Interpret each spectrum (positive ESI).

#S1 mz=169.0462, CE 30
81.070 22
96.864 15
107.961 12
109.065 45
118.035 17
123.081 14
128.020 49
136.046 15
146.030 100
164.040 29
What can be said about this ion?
Probably not a sample metabolite as such: magnesium adduct ion, MgC5H9N2O3+. (p = 0.85).

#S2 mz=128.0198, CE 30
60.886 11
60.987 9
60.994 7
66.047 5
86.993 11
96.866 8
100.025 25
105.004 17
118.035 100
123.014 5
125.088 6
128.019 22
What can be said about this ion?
Probably not a sample metabolite as such: magnesium adduct ion, MgC3H6NO3+. (p = 0.89).

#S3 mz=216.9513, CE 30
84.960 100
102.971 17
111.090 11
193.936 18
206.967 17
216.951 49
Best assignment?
Reads as inorganic or metal-containing ion. (p = 0.80).

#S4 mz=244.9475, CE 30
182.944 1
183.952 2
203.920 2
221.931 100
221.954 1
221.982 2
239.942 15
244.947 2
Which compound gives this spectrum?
Reads as inorganic or metal-containing ion. (p = 0.80).

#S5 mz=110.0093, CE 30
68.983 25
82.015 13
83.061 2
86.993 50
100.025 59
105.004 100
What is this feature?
Probably not a sample metabolite as such: magnesium adduct ion, MgC3H4NO2+. (p = 0.97).

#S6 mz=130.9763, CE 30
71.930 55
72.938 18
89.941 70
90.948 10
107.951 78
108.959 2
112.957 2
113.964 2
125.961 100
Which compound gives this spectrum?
Reads as inorganic or metal-containing ion. (p = 0.80).

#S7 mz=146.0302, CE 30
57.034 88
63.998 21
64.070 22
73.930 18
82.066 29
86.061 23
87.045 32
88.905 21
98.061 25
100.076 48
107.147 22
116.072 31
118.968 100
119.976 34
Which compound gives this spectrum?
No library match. No formula scored well.

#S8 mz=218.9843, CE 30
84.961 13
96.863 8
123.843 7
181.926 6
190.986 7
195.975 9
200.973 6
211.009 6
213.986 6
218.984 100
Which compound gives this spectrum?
Reads as inorganic or metal-containing ion. (p = 0.65).

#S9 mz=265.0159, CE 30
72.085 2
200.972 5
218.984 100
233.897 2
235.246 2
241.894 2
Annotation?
Reads as inorganic or metal-containing ion. (p = 0.65).

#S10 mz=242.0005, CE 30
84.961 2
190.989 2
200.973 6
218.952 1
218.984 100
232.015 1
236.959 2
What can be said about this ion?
Reads as inorganic or metal-containing ion. (p = 0.80).

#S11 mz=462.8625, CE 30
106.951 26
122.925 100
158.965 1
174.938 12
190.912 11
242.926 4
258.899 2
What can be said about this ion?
Reads as inorganic or metal-containing ion. (p = 0.80).

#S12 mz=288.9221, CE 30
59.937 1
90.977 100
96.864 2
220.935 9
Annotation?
Reads as inorganic or metal-containing ion. (p = 0.65).

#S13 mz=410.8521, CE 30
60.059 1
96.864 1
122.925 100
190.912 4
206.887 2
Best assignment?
Reads as inorganic or metal-containing ion. (p = 0.80).

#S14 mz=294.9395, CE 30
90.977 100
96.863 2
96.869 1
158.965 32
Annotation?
Reads as inorganic or metal-containing ion. (p = 0.65).

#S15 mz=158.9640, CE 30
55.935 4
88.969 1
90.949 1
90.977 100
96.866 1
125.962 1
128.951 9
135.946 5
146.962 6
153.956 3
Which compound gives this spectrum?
Reads as inorganic or metal-containing ion. (p = 0.80).
